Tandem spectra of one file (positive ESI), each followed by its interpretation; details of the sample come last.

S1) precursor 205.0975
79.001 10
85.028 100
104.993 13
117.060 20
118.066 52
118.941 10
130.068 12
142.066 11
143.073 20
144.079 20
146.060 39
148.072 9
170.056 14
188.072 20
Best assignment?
[M+H]+ of C11H12N2O2; best candidate, uncertain: Tryptophan, NC(Cc1c[nH]c2ccccc12)C(=O)O. Confidence 0.58. Eluted at 55 s.
Annotated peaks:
188.072: C11H10NO2+
146.060: C9H8NO+
142.066: C10H8N+
118.066: C8H8N+
85.028: C4H5O2+
Possible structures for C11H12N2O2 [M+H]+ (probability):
58% Tryptophan, NC(Cc1c[nH]c2ccccc12)C(=O)O
3% 2-amino-3-indolizin-1-ylpropanoic acid, NC(Cc1ccn2ccccc12)C(=O)O
39% none of these

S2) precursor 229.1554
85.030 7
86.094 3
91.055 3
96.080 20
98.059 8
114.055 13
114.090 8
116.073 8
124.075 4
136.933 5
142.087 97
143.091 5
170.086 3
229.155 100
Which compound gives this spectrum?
[M]+ of C11H21N2O3; best candidate, uncertain: Tmap, CC(C(=O)N1CCCC1C(=O)[O-])[N+](C)(C)C. Confidence 0.66. Eluted at 54 s.
Annotated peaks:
229.155: C11H21N2O3+ precursor
142.087: C7H12NO2+
124.075: C7H10NO+
114.090: C6H12NO+
114.055: C5H8NO2+
98.059: C5H8NO+
96.080: C6H10N+
85.030: C4H5O2+
Possible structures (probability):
66% Tmap, CC(C(=O)N1CCCC1C(=O)[O-])[N+](C)(C)C as [M]+
3% C[N+](C)(C)CCC(=O)N1CCCC1C(=O)O as [M]+ (in silico)
31% none of these

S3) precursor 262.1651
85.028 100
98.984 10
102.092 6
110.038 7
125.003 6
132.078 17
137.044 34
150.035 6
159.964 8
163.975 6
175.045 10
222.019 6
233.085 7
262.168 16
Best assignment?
Ion formula probably C12H24NO5+. This scan alone may not settle the call. Confidence 0.89. Eluted at 39 s.
Annotated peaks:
262.168: C12H24NO5+ precursor
137.044: C4H9O5+
102.092: C5H12NO+
85.028: C4H5O2+

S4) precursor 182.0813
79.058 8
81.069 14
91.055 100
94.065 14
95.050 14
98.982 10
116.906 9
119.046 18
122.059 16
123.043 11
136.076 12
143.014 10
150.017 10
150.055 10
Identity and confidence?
Likely formula C9H11NO3 ([M+H]+, ion C9H12NO3+). Confidence 0.79. Eluted at 41 s.
Annotated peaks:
150.055: C8H8NO2+
136.076: C8H10NO+
123.043: C7H7O2+
122.059: C7H8NO+
95.050: C6H7O+
94.065: C6H8N+
91.055: C7H7+
81.069: C6H9+
Possible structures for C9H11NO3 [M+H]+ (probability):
10% Tyrosine, NC(Cc1ccc(O)cc1)C(=O)O
90% none of these

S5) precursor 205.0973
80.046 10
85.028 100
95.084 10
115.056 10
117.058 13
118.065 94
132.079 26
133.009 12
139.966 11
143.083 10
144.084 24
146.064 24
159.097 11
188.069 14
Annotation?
Likely formula C11H12N2O2 ([M+H]+, ion C11H13N2O2+). Confidence 0.82. Eluted at 53 s.
Annotated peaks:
188.069: C11H10NO2+
118.065: C8H8N+
115.056: C9H7+
85.028: C4H5O2+
Possible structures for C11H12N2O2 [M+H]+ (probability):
26% Tryptophan, NC(Cc1c[nH]c2ccccc12)C(=O)O
74% none of these

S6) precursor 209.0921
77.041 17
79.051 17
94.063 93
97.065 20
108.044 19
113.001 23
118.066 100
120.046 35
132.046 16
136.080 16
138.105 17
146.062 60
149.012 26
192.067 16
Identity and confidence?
[M+H]+ of C10H12N2O3; best candidate, uncertain: Kynurenine, Nc1ccccc1C(=O)CC(N)C(=O)O. Confidence 0.58. Eluted at 52 s.
Annotated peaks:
192.067: C10H10NO3+
146.062: C9H8NO+
132.046: C8H6NO+
120.046: C7H6NO+
118.066: C8H8N+
108.044: C6H6NO+
97.065: C6H9O+
94.063: C6H8N+
Possible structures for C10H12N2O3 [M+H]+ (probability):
58% Kynurenine, Nc1ccccc1C(=O)CC(N)C(=O)O
42% none of these

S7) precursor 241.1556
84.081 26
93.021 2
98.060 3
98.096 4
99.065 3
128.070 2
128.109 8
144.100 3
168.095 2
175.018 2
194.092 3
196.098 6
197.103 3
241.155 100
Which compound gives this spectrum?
Ion formula probably C12H21N2O3+. This scan alone may not settle the call. Confidence 0.78. Eluted at 54 s.
Annotated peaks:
241.155: C12H21N2O3+ precursor
196.098: C10H14NO3+
128.109: C7H14NO+
128.070: C6H10NO2+
98.096: C6H12N+
98.060: C5H8NO+
84.081: C5H10N+

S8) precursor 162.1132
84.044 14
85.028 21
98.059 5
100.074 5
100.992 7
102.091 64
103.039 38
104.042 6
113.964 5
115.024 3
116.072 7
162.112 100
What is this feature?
The ion is C7H16NO3+. This scan alone may not settle the call. Confidence 0.94. Eluted at 44 s.
Annotated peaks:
162.112: C7H16NO3+ precursor
116.072: C5H10NO2+
103.039: C4H7O3+
102.091: C5H12NO+
98.059: C5H8NO+
85.028: C4H5O2+
84.044: C4H6NO+

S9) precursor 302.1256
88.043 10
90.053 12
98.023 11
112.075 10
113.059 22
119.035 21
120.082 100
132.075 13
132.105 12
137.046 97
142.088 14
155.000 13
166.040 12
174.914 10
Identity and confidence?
Ion formula probably C14H16N5O3+. This scan alone may not settle the call. Confidence 0.76. Eluted at 47 s.
Annotated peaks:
137.046: C5H5N4O+
132.075: C4H10N3O2+
120.082: C8H10N+
119.035: C5H3N4+
113.059: C6H9O2+
98.023: C4H4NO2+

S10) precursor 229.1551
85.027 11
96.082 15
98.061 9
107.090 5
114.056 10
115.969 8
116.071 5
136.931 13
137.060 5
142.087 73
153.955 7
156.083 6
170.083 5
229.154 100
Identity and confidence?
[M]+ of C11H21N2O3; best candidate, uncertain: Tmap, CC(C(=O)N1CCCC1C(=O)[O-])[N+](C)(C)C. This scan alone may not settle the call. Confidence 0.63. Eluted at 58 s.
Annotated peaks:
229.154: C11H21N2O3+ precursor
170.083: C8H12NO3+
142.087: C7H12NO2+
137.060: C8H9O2+
116.071: C5H10NO2+
114.056: C5H8NO2+
98.061: C5H8NO+
96.082: C6H10N+
85.027: C4H5O2+
Possible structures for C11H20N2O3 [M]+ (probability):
63% Tmap, CC(C(=O)N1CCCC1C(=O)[O-])[N+](C)(C)C
37% none of these

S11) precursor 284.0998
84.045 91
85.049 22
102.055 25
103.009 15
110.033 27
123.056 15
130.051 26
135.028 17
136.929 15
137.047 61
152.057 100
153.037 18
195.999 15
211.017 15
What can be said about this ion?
Ion formula probably C10H14N5O5+. Confidence 0.68. Eluted at 43 s.
Annotated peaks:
152.057: C5H6N5O+
137.047: C5H5N4O+
135.028: C4H7O5+
130.051: C5H8NO3+
123.056: C6H7N2O+
102.055: C4H8NO2+
84.045: C4H6NO+
Possible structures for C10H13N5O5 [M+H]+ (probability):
26% Guanosine, Nc1nc2c(ncn2C2OC(CO)C(O)C2O)c(=O)[nH]1
3% Nc1nc2c(ncn2CC2OC(O)C(O)C2O)c(=O)[nH]1
71% none of these

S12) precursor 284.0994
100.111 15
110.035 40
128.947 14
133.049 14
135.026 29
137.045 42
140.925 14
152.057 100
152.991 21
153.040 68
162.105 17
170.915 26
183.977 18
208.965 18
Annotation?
Likely formula C10H13N5O5 ([M+H]+, ion C10H14N5O5+). Likely class: Purine nucleosides. Confidence 0.90. Eluted at 45 s.
Annotated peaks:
153.040: C5H5N4O2+
152.057: C5H6N5O+
133.049: C5H9O4+
110.035: C4H4N3O+
Possible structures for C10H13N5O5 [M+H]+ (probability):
26% Guanosine, Nc1nc2c(ncn2C2OC(CO)C(O)C2O)c(=O)[nH]1
4% Nc1nc2c(ncn2C2(O)C(O)COC2CO)c(=O)[nH]1
3% Nc1nc2c(ncn2CC2OC(O)C(O)C2O)c(=O)[nH]1
3% Nc1nc2c(ncn2COCCOC(=O)CO)c(=O)[nH]1 (in silico)
64% none of these

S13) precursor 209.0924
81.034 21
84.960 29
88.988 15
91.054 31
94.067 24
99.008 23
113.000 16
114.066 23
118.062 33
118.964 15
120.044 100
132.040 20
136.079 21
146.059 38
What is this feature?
Likely formula C10H12N2O3 ([M+H]+, ion C10H13N2O3+). Eluted at 55 s.

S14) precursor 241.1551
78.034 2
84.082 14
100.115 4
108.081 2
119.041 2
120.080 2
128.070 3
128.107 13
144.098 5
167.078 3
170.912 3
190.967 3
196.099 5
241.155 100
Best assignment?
Likely formula C12H20N2O3 ([M+H]+, ion C12H21N2O3+). This scan alone may not settle the call. Confidence 0.74. Eluted at 57 s.
Annotated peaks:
241.155: C12H21N2O3+ precursor
196.099: C10H14NO3+
128.107: C7H14NO+
128.070: C6H10NO2+
120.080: C8H10N+
108.081: C7H10N+
84.082: C5H10N+
78.034: C5H4N+

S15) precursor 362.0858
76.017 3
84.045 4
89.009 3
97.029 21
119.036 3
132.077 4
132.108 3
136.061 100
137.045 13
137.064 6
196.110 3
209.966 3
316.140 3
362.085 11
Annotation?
Likely formula C11H16N5O7P ([M+H]+, ion C11H17N5O7P+). Confidence 0.84. Eluted at 42 s.
Annotated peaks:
362.085: C11H17N5O7P+ precursor
132.077: C4H10N3O2+
97.029: C5H5O2+
Possible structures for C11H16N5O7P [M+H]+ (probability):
30% COP(=O)(O)OCC1OC(n2cnc3c(N)ncnc32)C(O)C1O
70% none of these

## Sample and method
Species: Mus musculus
Acquired on: maXis
Preparation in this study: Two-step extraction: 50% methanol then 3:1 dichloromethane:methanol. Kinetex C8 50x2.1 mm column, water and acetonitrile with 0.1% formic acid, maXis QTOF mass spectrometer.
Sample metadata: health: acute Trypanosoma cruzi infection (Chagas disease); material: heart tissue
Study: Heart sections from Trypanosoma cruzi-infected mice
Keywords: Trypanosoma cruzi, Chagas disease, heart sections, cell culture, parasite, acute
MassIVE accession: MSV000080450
